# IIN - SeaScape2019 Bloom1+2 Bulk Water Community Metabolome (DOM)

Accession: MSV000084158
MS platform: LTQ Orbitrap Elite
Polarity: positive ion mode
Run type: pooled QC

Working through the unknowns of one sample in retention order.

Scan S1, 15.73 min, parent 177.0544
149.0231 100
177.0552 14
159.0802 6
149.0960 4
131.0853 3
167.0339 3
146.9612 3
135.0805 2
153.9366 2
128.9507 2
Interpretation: Ion formula probably C10H9O3+.
Annotated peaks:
177.0552: C10H9O3+ precursor
149.0231: C8H5O3+ (loss of C2H4)
Candidates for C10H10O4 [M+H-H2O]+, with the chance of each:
Monoethyl phthalate, CCOC(=O)c1ccccc1C(=O)O 0.12
not listed 0.88

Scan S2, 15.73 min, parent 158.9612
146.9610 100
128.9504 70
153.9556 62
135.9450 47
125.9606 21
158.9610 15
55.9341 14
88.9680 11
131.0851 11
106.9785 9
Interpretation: Reads as inorganic or metal-containing ion.

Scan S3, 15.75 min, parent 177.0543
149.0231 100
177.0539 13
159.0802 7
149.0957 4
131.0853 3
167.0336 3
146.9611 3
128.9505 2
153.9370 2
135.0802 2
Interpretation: Ion formula probably C10H9O3+.
Annotated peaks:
177.0539: C10H9O3+ precursor
149.0231: C8H5O3+ (loss of C2H4)
Candidates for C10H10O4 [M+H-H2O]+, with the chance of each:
Monoethyl phthalate, CCOC(=O)c1ccccc1C(=O)O 0.12
not listed 0.88

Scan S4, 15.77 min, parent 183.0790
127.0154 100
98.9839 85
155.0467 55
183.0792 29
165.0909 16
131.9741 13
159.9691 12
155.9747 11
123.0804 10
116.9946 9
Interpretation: Ion formula probably C13H11O+. This spectrum alone may not be enough to confirm it. Much of the strong signal is not assigned to this ion.

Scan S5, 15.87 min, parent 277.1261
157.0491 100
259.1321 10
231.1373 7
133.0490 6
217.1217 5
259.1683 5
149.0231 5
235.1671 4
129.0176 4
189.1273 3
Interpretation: [M+H]+ of C12H20O7; probably Triethyl citrate, CCOC(=O)CC(O)(CC(=O)OCC)C(=O)OCC or a near isomer.
Annotated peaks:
157.0491: C7H9O4+
149.0231: C8H5O3+
133.0490: C5H9O4+
Candidates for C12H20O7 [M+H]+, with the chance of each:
Triethyl citrate, CCOC(=O)CC(O)(CC(=O)OCC)C(=O)OCC 0.30
diethyl 3-hydroxy-3-(2-methoxyacetyl)pentanedioate, CCOC(=O)CC(O)(CC(=O)OCC)C(=O)COC 0.03
not listed 0.67

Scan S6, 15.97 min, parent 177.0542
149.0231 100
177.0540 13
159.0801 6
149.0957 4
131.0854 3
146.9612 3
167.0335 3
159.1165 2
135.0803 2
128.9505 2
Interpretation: Ion formula probably C10H9O3+.
Annotated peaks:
177.0540: C10H9O3+ precursor
149.0231: C8H5O3+ (loss of C2H4)
Candidates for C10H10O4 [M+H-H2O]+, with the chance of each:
Monoethyl phthalate, CCOC(=O)c1ccccc1C(=O)O 0.12
not listed 0.88

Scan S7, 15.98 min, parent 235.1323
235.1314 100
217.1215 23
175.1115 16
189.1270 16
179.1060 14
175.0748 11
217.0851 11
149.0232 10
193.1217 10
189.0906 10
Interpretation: Ion formula probably C14H19O3+. A better scan would help confirm this.
Annotated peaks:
235.1314: C14H19O3+ precursor
217.1215: C14H17O2+ (loss of H2O)
193.1217: C12H17O2+ (loss of C2H2O)
189.1270: C13H17O+ (loss of CH2O2)
189.0906: C12H13O2+ (loss of C2H6O)
179.1060: C11H15O2+ (loss of C3H4O)
175.1115: C12H15O+ (loss of C2H4O2)
175.0748: C11H11O2+ (loss of C3H8O)
149.0232: C8H5O3+ (loss of C6H14)

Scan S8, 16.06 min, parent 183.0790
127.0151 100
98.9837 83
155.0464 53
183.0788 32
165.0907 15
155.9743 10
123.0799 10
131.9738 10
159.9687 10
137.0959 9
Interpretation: Ion formula probably C13H11O+. This spectrum alone may not be enough to confirm it. Much of the strong signal is not assigned to this ion.

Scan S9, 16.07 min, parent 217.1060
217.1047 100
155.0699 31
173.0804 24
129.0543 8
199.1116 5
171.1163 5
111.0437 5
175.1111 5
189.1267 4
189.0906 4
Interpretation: Ion formula probably C9H14N4NaO+.

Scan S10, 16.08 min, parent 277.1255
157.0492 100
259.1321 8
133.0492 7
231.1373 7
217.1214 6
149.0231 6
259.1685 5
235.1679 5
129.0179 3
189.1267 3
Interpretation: [M+H]+ of C12H20O7; probably Triethyl citrate, CCOC(=O)CC(O)(CC(=O)OCC)C(=O)OCC or a near isomer.
Annotated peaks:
157.0492: C7H9O4+
149.0231: C8H5O3+
133.0492: C5H9O4+
Candidates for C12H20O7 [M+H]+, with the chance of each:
Triethyl citrate, CCOC(=O)CC(O)(CC(=O)OCC)C(=O)OCC 0.30
diethyl 3-hydroxy-3-(2-methoxyacetyl)pentanedioate, CCOC(=O)CC(O)(CC(=O)OCC)C(=O)COC 0.03
not listed 0.67

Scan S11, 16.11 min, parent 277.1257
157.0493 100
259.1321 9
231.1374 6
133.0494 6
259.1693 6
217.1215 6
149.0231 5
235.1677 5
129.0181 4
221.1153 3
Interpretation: [M+H]+ of C12H20O7; probably Triethyl citrate, CCOC(=O)CC(O)(CC(=O)OCC)C(=O)OCC or a near isomer.
Annotated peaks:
157.0493: C7H9O4+
149.0231: C8H5O3+
133.0494: C5H9O4+
Candidates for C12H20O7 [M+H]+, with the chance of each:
Triethyl citrate, CCOC(=O)CC(O)(CC(=O)OCC)C(=O)OCC 0.30
diethyl 3-hydroxy-3-(2-methoxyacetyl)pentanedioate, CCOC(=O)CC(O)(CC(=O)OCC)C(=O)COC 0.03
not listed 0.67

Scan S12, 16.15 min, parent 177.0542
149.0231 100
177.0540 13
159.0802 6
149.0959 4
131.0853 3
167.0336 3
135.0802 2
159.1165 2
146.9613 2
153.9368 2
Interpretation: [M+H-H2O]+ of C10H10O4; probably Monoethyl phthalate, CCOC(=O)c1ccccc1C(=O)O or a near isomer.
Annotated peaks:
177.0540: C10H9O3+ precursor
149.0231: C8H5O3+ (loss of C2H4)
Candidates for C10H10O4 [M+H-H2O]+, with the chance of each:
Monoethyl phthalate, CCOC(=O)c1ccccc1C(=O)O 0.32
not listed 0.68

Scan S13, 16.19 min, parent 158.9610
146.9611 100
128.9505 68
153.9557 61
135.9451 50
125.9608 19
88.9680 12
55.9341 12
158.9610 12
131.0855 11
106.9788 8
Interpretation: Reads as inorganic or metal-containing ion.

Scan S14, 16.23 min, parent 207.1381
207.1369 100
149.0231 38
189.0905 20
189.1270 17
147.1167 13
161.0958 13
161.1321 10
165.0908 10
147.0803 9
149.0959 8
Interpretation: Composition C13H19O2+; not identified further.
Annotated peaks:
207.1369: C13H19O2+ precursor
189.1270: C13H17O+ (loss of H2O)
165.0908: C10H13O2+ (loss of C3H6)
161.1321: C12H17+ (loss of CH2O2)
161.0958: C11H13O+ (loss of C2H6O)
149.0959: C10H13O+ (loss of C3H6O)
147.1167: C11H15+ (loss of C2H4O2)
147.0803: C10H11O+ (loss of C3H8O)

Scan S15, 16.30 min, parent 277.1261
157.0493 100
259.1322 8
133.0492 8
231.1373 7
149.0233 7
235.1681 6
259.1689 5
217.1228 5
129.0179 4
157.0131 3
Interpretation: [M+H]+ of C12H20O7; probably Triethyl citrate, CCOC(=O)CC(O)(CC(=O)OCC)C(=O)OCC or a near isomer.
Annotated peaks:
157.0493: C7H9O4+
149.0233: C8H5O3+
133.0492: C5H9O4+
129.0179: C5H5O4+
Candidates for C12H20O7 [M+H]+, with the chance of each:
Triethyl citrate, CCOC(=O)CC(O)(CC(=O)OCC)C(=O)OCC 0.30
diethyl 3-hydroxy-3-(2-methoxyacetyl)pentanedioate, CCOC(=O)CC(O)(CC(=O)OCC)C(=O)COC 0.03
not listed 0.67

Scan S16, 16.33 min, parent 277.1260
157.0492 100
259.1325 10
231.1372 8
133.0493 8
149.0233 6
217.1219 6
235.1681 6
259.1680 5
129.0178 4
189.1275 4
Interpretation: [M+H]+ of C12H20O7; probably Triethyl citrate, CCOC(=O)CC(O)(CC(=O)OCC)C(=O)OCC or a near isomer.
Annotated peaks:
157.0492: C7H9O4+
149.0233: C8H5O3+
133.0493: C5H9O4+
129.0178: C5H5O4+
Candidates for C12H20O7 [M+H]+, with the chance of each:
Triethyl citrate, CCOC(=O)CC(O)(CC(=O)OCC)C(=O)OCC 0.30
diethyl 3-hydroxy-3-(2-methoxyacetyl)pentanedioate, CCOC(=O)CC(O)(CC(=O)OCC)C(=O)COC 0.03
not listed 0.67

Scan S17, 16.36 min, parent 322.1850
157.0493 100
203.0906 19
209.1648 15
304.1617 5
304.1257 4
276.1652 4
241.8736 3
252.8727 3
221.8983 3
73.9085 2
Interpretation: Ion formula probably C14H28NO7+. This spectrum alone may not be enough to confirm it.
Annotated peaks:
203.0906: C9H15O5+
157.0493: C7H9O4+

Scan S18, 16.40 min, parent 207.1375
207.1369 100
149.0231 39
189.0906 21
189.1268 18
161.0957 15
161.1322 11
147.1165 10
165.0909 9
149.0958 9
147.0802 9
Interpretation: Composition C13H19O2+; not identified further.
Annotated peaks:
207.1369: C13H19O2+ precursor
189.1268: C13H17O+ (loss of H2O)
165.0909: C10H13O2+ (loss of C3H6)
161.1322: C12H17+ (loss of CH2O2)
161.0957: C11H13O+ (loss of C2H6O)
149.0958: C10H13O+ (loss of C3H6O)
147.1165: C11H15+ (loss of C2H4O2)
147.0802: C10H11O+ (loss of C3H8O)

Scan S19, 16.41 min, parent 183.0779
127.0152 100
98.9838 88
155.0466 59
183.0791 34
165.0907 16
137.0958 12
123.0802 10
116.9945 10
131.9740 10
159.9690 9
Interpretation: Ion formula probably C6H16O4P+. This spectrum alone may not be enough to confirm it.
Annotated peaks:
183.0791: C6H16O4P+ precursor
155.0466: C4H12O4P+ (loss of C2H4)
127.0152: C2H8O4P+ (loss of C4H8)
98.9838: H4O4P+ (loss of C6H12)
Candidates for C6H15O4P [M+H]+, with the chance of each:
Triethyl phosphate, CCOP(=O)(OCC)OCC 0.53
not listed 0.47

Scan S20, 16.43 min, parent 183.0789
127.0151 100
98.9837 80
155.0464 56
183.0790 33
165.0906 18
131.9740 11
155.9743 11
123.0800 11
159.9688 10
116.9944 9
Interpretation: Ion formula probably C13H11O+. This spectrum alone may not be enough to confirm it. Much of the strong signal is not assigned to this ion.

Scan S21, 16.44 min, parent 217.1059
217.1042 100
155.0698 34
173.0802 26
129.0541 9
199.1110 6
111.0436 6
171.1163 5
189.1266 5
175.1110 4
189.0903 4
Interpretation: Formula candidates: C10H17O5+ 0.85. Top candidate: [M+H]+ of C10H16O5. Assuming C10H17O5+: peaks explained: 173.0802 C8H13O4+, 155.0698 C8H11O3+, 129.0541 C6H9O3+, 111.0436 C6H7O2+. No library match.

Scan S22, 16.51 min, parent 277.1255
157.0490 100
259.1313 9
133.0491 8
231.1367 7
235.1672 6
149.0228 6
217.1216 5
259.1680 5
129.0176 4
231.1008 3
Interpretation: [M+H]+ of C12H20O7; probably Triethyl citrate, CCOC(=O)CC(O)(CC(=O)OCC)C(=O)OCC or a near isomer.
Annotated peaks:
157.0490: C7H9O4+
149.0228: C8H5O3+
133.0491: C5H9O4+
129.0176: C5H5O4+
Candidates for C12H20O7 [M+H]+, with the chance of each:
Triethyl citrate, CCOC(=O)CC(O)(CC(=O)OCC)C(=O)OCC 0.30
diethyl 3-hydroxy-3-(2-methoxyacetyl)pentanedioate, CCOC(=O)CC(O)(CC(=O)OCC)C(=O)COC 0.03
not listed 0.67

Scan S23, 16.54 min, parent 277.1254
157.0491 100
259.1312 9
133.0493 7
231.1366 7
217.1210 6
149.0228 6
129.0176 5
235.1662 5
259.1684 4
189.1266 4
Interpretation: [M+H]+ of C12H20O7; probably Triethyl citrate, CCOC(=O)CC(O)(CC(=O)OCC)C(=O)OCC or a near isomer.
Annotated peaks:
157.0491: C7H9O4+
149.0228: C8H5O3+
133.0493: C5H9O4+
129.0176: C5H5O4+
Candidates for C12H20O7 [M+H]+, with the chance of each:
Triethyl citrate, CCOC(=O)CC(O)(CC(=O)OCC)C(=O)OCC 0.30
diethyl 3-hydroxy-3-(2-methoxyacetyl)pentanedioate, CCOC(=O)CC(O)(CC(=O)OCC)C(=O)COC 0.03
not listed 0.67

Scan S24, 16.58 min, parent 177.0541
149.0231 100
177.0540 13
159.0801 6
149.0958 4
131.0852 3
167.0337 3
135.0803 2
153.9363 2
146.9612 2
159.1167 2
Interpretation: Ion formula probably C10H9O3+.
Annotated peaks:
177.0540: C10H9O3+ precursor
149.0231: C8H5O3+ (loss of C2H4)
Candidates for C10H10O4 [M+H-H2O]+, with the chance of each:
Monoethyl phthalate, CCOC(=O)c1ccccc1C(=O)O 0.12
not listed 0.88

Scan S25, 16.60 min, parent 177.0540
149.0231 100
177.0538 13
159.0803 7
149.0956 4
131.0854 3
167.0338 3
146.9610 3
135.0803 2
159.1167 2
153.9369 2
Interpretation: [M+H-H2O]+ of C10H10O4; probably Monoethyl phthalate, CCOC(=O)c1ccccc1C(=O)O or a near isomer.
Annotated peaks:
177.0538: C10H9O3+ precursor
149.0231: C8H5O3+ (loss of C2H4)
Candidates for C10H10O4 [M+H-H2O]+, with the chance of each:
Monoethyl phthalate, CCOC(=O)c1ccccc1C(=O)O 0.32
not listed 0.68

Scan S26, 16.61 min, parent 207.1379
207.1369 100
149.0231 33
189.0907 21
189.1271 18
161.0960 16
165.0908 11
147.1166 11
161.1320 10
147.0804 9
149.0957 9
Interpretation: Composition C13H19O2+; not identified further.
Annotated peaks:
207.1369: C13H19O2+ precursor
189.1271: C13H17O+ (loss of H2O)
165.0908: C10H13O2+ (loss of C3H6)
161.1320: C12H17+ (loss of CH2O2)
161.0960: C11H13O+ (loss of C2H6O)
149.0957: C10H13O+ (loss of C3H6O)
147.1166: C11H15+ (loss of C2H4O2)
147.0804: C10H11O+ (loss of C3H8O)

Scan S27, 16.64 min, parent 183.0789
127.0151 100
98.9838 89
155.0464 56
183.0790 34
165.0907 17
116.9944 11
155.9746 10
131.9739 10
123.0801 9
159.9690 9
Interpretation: Ion formula probably C13H11O+. This spectrum alone may not be enough to confirm it. Much of the strong signal is not assigned to this ion.

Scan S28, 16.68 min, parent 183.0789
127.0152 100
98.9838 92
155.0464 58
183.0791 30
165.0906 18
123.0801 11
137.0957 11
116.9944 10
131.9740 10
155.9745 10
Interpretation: Ion formula probably C13H11O+. This spectrum alone may not be enough to confirm it. Much of the strong signal is not assigned to this ion.

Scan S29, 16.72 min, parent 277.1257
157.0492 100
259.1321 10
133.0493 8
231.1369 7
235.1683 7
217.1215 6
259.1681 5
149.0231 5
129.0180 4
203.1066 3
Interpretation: [M+H]+ of C12H20O7; probably Triethyl citrate, CCOC(=O)CC(O)(CC(=O)OCC)C(=O)OCC or a near isomer.
Annotated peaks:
157.0492: C7H9O4+
149.0231: C8H5O3+
133.0493: C5H9O4+
129.0180: C5H5O4+
Candidates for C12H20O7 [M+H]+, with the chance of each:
Triethyl citrate, CCOC(=O)CC(O)(CC(=O)OCC)C(=O)OCC 0.30
diethyl 3-hydroxy-3-(2-methoxyacetyl)pentanedioate, CCOC(=O)CC(O)(CC(=O)OCC)C(=O)COC 0.03
not listed 0.67

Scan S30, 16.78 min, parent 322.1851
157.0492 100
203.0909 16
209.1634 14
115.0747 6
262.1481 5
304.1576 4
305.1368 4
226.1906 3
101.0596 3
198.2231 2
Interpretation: Ion formula probably C14H28NO7+. This spectrum alone may not be enough to confirm it.
Annotated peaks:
203.0909: C9H15O5+
157.0492: C7H9O4+
115.0747: C6H11O2+

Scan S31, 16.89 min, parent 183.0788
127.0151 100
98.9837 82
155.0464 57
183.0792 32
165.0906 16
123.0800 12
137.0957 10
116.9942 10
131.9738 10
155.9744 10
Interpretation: Ion formula probably C13H11O+. This spectrum alone may not be enough to confirm it. Much of the strong signal is not assigned to this ion.

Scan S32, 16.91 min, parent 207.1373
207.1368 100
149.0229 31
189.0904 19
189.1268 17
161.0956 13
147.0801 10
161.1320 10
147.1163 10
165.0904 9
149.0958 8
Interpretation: Composition C13H19O2+; not identified further.
Annotated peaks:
207.1368: C13H19O2+ precursor
189.1268: C13H17O+ (loss of H2O)
165.0904: C10H13O2+ (loss of C3H6)
161.1320: C12H17+ (loss of CH2O2)
161.0956: C11H13O+ (loss of C2H6O)
149.0958: C10H13O+ (loss of C3H6O)
147.1163: C11H15+ (loss of C2H4O2)
147.0801: C10H11O+ (loss of C3H8O)

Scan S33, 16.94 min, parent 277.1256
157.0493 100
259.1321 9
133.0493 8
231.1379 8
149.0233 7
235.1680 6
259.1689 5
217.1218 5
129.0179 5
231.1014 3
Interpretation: [M+H]+ of C12H20O7; probably Triethyl citrate, CCOC(=O)CC(O)(CC(=O)OCC)C(=O)OCC or a near isomer.
Annotated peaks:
157.0493: C7H9O4+
149.0233: C8H5O3+
133.0493: C5H9O4+
129.0179: C5H5O4+
Candidates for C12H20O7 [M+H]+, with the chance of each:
Triethyl citrate, CCOC(=O)CC(O)(CC(=O)OCC)C(=O)OCC 0.30
diethyl 3-hydroxy-3-(2-methoxyacetyl)pentanedioate, CCOC(=O)CC(O)(CC(=O)OCC)C(=O)COC 0.03
not listed 0.67

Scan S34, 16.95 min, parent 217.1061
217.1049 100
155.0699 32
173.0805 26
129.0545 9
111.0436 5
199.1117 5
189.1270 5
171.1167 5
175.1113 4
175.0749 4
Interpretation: Ion formula probably C10H17O5+. Class: Carboxylic acids and derivatives.
Annotated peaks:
217.1049: C10H17O5+ precursor
173.0805: C8H13O4+ (loss of C2H4O)
155.0699: C8H11O3+ (loss of C2H6O2)
129.0545: C6H9O3+ (loss of C4H8O2)
111.0436: C6H7O2+

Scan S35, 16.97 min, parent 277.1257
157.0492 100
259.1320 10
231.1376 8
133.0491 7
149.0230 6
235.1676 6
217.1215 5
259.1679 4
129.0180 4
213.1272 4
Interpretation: [M+H]+ of C12H20O7; probably Triethyl citrate, CCOC(=O)CC(O)(CC(=O)OCC)C(=O)OCC or a near isomer.
Annotated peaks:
157.0492: C7H9O4+
149.0230: C8H5O3+
133.0491: C5H9O4+
Candidates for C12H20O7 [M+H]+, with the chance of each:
Triethyl citrate, CCOC(=O)CC(O)(CC(=O)OCC)C(=O)OCC 0.30
diethyl 3-hydroxy-3-(2-methoxyacetyl)pentanedioate, CCOC(=O)CC(O)(CC(=O)OCC)C(=O)COC 0.03
not listed 0.67

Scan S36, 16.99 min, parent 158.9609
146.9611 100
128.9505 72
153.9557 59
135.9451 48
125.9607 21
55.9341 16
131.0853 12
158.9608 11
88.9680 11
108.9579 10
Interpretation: Reads as inorganic or metal-containing ion.
